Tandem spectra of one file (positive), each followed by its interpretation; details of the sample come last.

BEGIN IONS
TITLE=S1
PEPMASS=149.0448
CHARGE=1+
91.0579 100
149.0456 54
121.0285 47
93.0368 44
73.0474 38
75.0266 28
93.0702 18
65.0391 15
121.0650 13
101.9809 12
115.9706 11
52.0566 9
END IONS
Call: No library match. No confident formula. RT 220 s.

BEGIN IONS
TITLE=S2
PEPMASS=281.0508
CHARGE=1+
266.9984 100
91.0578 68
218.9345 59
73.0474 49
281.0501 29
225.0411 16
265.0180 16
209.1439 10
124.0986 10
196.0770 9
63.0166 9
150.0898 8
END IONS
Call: Reads as siloxane background ion. Estimated probability 0.95. RT 221 s.

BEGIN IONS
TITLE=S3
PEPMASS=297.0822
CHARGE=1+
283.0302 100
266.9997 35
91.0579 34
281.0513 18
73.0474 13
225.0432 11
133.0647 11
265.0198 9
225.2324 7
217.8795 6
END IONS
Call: Probably not a sample metabolite as such: iron adduct ion, FeC10H25O4S+. Estimated probability 0.68. RT 221 s.

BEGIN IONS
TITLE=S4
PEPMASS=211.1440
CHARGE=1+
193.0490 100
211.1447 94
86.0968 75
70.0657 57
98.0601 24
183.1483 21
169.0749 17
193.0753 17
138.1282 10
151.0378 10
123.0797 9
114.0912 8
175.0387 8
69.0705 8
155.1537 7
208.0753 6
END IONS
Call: Ion formula C11H19N2O2+; adduct and structure open. Estimated probability 1.00. RT 223 s.
Peak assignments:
211.1447 C11H19N2O2+ (precursor)
155.1537 C9H19N2+ (loss of C2O2)
138.1282 C9H16N+ (loss of C2H3NO2)
123.0797 C8H11O+ (loss of C3H8N2O)
114.0912 C6H12NO+ (loss of C5H7NO)
98.0601 C5H8NO+ (loss of C6H11NO)
86.0968 C5H12N+ (loss of C6H7NO2)
70.0657 C4H8N+ (loss of C7H11NO2)
69.0705 C5H9+ (loss of C6H10N2O2)

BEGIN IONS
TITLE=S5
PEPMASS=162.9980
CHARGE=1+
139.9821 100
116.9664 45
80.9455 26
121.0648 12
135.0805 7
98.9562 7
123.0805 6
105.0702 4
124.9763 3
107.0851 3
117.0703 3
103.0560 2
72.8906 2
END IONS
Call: Reads as inorganic or metal-containing ion. Estimated probability 0.80. RT 224 s.

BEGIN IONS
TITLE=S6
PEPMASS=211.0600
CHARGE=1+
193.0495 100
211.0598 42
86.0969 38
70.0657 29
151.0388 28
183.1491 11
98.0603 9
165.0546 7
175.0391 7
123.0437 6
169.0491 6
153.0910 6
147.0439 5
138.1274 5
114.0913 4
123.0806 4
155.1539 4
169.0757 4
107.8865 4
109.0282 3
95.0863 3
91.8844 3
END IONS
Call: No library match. No confident formula. Mass differences fit H2O to 193.0495, C2H4O2 to 151.0388. Low-mass fragments fit 151.0388 C8H7O3+, 123.0437 C7H7O2+. RT 225 s.

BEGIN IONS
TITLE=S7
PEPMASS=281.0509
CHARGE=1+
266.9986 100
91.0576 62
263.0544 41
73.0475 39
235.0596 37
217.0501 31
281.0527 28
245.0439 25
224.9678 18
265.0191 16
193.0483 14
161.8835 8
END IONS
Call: Reads as siloxane background ion. This scan alone may not settle the call. Estimated probability 0.93. RT 227 s.

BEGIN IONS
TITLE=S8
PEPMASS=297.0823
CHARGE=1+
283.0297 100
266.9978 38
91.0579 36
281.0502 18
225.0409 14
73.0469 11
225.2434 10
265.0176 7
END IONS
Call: Probably not a sample metabolite as such: iron adduct ion, FeC10H25O4S+. Estimated probability 0.68. RT 227 s.

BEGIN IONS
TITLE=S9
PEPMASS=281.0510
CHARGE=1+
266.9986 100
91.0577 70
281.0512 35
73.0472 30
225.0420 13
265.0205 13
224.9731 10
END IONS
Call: Reads as siloxane background ion. Estimated probability 0.95. RT 232 s.

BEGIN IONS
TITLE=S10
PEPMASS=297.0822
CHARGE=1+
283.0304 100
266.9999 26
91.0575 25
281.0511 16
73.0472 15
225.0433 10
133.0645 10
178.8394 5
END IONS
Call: Probably not a sample metabolite as such: iron adduct ion, FeC10H25O4S+. Estimated probability 0.68. RT 233 s.

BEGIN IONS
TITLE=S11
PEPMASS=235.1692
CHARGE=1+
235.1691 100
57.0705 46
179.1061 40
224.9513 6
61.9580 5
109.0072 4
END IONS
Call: [M+H]+ of C15H22O2; a weak lead is 3,5-Ditert-butyl-4-hydroxybenzaldehyde, CC(C)(C)c1cc(C=O)cc(C(C)(C)C)c1O or something close to it. Estimated probability 0.52. RT 234 s.
Candidates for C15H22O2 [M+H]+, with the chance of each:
3,5-Ditert-butyl-4-hydroxybenzaldehyde, CC(C)(C)c1cc(C=O)cc(C(C)(C)C)c1O: 0.41
3,5-Di-tert-butylsalicylaldehyde, CC(C)(C)c1cc(C=O)c(O)c(C(C)(C)C)c1: 0.09
2-methylpropyl 4-tert-butylbenzoate, CC(C)COC(=O)c1ccc(C(C)(C)C)cc1: 0.04
other: 0.46
Peak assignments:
235.1691 C15H23O2+ (precursor)
179.1061 C11H15O2+ (loss of C4H8)
57.0705 C4H9+ (loss of C11H14O2)

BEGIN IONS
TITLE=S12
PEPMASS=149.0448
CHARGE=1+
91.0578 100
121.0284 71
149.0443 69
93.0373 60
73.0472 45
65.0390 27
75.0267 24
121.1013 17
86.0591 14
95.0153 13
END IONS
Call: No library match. No confident formula. RT 237 s.

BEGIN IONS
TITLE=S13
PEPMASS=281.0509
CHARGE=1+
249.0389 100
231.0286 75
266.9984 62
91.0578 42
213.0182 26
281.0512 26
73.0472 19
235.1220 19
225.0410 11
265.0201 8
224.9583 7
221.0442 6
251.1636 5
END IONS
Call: Reads as siloxane background ion. This scan alone may not settle the call. Estimated probability 0.93. RT 238 s.

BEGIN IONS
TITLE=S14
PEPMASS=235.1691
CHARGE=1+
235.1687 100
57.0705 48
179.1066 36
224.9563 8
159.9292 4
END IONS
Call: [M+H]+ of C15H22O2; a weak lead is 3,5-Ditert-butyl-4-hydroxybenzaldehyde, CC(C)(C)c1cc(C=O)cc(C(C)(C)C)c1O or something close to it. Estimated probability 0.52. RT 239 s.
Candidates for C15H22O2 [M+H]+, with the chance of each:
3,5-Ditert-butyl-4-hydroxybenzaldehyde, CC(C)(C)c1cc(C=O)cc(C(C)(C)C)c1O: 0.48
3,5-Di-tert-butylsalicylaldehyde, CC(C)(C)c1cc(C=O)c(O)c(C(C)(C)C)c1: 0.11
2-methylpropyl 4-tert-butylbenzoate, CC(C)COC(=O)c1ccc(C(C)(C)C)cc1: 0.04
other: 0.37
Peak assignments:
235.1687 C15H23O2+ (precursor)
179.1066 C11H15O2+ (loss of C4H8)
57.0705 C4H9+ (loss of C11H14O2)

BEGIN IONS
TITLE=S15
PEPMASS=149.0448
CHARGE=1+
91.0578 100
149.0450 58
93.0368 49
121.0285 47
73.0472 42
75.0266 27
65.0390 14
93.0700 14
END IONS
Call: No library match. No confident formula. RT 248 s.

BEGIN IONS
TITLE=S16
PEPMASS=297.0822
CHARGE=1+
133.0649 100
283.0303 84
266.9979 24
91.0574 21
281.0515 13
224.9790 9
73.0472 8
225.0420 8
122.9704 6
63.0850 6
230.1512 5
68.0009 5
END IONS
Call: Reads as metal adduct ion. Estimated probability 0.52. RT 250 s.

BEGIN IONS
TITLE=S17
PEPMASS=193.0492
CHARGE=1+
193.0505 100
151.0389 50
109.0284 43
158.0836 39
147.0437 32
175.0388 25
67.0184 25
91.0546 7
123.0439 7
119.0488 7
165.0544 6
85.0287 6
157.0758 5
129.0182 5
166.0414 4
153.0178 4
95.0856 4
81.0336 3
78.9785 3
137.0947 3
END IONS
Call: C10H9O4+; most likely C10H8O4 as [M+H]+. No structure assigned. Estimated probability 0.73. RT 251 s.
Candidates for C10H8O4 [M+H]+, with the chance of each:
2,7-dimethylpyrano[3,2-c]pyran-4,5-dione, Cc1cc2oc(C)cc(=O)c2c(=O)o1: 0.08
2,3-diacetylcyclohexa-2,5-diene-1,4-dione, CC(=O)C1=C(C(C)=O)C(=O)C=CC1=O: 0.04
Noreugenin, Cc1cc(=O)c2c(O)cc(O)cc2o1: 0.03
other: 0.85
Peak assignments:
193.0505 C10H9O4+ (precursor)
175.0388 C10H7O3+ (loss of H2O)
165.0544 C9H9O3+ (loss of CO)
153.0178 C7H5O4+ (loss of C3H4)
151.0389 C8H7O3+ (loss of C2H2O)
147.0437 C9H7O2+ (loss of CH2O2)
129.0182 C5H5O4+ (loss of C5H4)
123.0439 C7H7O2+ (loss of C3H2O2)
119.0488 C8H7O+ (loss of C2H2O3)
109.0284 C6H5O2+ (loss of C4H4O2)
91.0546 C7H7+ (loss of C3H2O4)
85.0287 C4H5O2+ (loss of C6H4O2)
81.0336 C5H5O+ (loss of C5H4O3)
67.0184 C4H3O+ (loss of C6H6O3)

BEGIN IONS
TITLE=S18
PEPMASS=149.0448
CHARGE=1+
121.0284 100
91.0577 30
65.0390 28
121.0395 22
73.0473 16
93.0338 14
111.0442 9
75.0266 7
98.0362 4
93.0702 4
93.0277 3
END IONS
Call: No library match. No confident formula. Low-mass fragments fit 111.0442 C6H7O2+. RT 254 s.

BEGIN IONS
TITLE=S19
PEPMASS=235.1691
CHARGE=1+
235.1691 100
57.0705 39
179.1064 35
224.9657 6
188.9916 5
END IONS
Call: [M+H]+ of C15H22O2; a weak lead is 3,5-Ditert-butyl-4-hydroxybenzaldehyde, CC(C)(C)c1cc(C=O)cc(C(C)(C)C)c1O or something close to it. Estimated probability 0.52. RT 256 s.
Candidates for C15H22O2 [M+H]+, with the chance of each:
3,5-Ditert-butyl-4-hydroxybenzaldehyde, CC(C)(C)c1cc(C=O)cc(C(C)(C)C)c1O: 0.48
3,5-Di-tert-butylsalicylaldehyde, CC(C)(C)c1cc(C=O)c(O)c(C(C)(C)C)c1: 0.10
2-methylpropyl 4-tert-butylbenzoate, CC(C)COC(=O)c1ccc(C(C)(C)C)cc1: 0.04
other: 0.38
Peak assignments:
235.1691 C15H23O2+ (precursor)
179.1064 C11H15O2+ (loss of C4H8)
57.0705 C4H9+ (loss of C11H14O2)

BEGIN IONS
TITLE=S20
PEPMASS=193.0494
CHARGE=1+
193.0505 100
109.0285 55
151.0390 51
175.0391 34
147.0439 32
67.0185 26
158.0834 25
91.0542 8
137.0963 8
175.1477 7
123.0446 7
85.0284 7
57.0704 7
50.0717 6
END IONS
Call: C10H9O4+; most likely C10H8O4 as [M+H]+. No structure assigned. Estimated probability 0.72. RT 257 s.
Candidates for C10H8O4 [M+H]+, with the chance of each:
2,7-dimethylpyrano[3,2-c]pyran-4,5-dione, Cc1cc2oc(C)cc(=O)c2c(=O)o1: 0.08
2,3-diacetylcyclohexa-2,5-diene-1,4-dione, CC(=O)C1=C(C(C)=O)C(=O)C=CC1=O: 0.04
Noreugenin, Cc1cc(=O)c2c(O)cc(O)cc2o1: 0.03
other: 0.85
Peak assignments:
193.0505 C10H9O4+ (precursor)
175.0391 C10H7O3+ (loss of H2O)
151.0390 C8H7O3+ (loss of C2H2O)
147.0439 C9H7O2+ (loss of CH2O2)
123.0446 C7H7O2+ (loss of C3H2O2)
109.0285 C6H5O2+ (loss of C4H4O2)
91.0542 C7H7+ (loss of C3H2O4)
85.0284 C4H5O2+ (loss of C6H4O2)
67.0185 C4H3O+ (loss of C6H6O3)

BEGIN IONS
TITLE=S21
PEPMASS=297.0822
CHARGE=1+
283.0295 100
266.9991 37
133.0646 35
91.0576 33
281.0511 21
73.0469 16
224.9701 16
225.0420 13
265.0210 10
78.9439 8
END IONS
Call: Reads as metal adduct ion. Estimated probability 0.52. RT 259 s.

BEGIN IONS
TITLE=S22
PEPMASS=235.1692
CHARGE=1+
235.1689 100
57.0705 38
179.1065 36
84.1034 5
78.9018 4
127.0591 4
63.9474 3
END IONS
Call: Tentatively 3,5-Ditert-butyl-4-hydroxybenzaldehyde, CC(C)(C)c1cc(C=O)cc(C(C)(C)C)c1O (C15H22O2, [M+H]+). Estimated probability 0.53. RT 262 s.
Candidates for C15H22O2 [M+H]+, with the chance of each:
3,5-Ditert-butyl-4-hydroxybenzaldehyde, CC(C)(C)c1cc(C=O)cc(C(C)(C)C)c1O: 0.53
3,5-Di-tert-butylsalicylaldehyde, CC(C)(C)c1cc(C=O)c(O)c(C(C)(C)C)c1: 0.07
other: 0.40
Peak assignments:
235.1689 C15H23O2+ (precursor)
179.1065 C11H15O2+ (loss of C4H8)
57.0705 C4H9+ (loss of C11H14O2)

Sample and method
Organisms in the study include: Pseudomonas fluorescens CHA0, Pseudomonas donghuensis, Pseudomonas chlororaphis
Acquired on: Q Exactive HF
Preparation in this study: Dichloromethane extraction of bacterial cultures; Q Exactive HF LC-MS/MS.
This injection: extract: dichloromethane
Dataset: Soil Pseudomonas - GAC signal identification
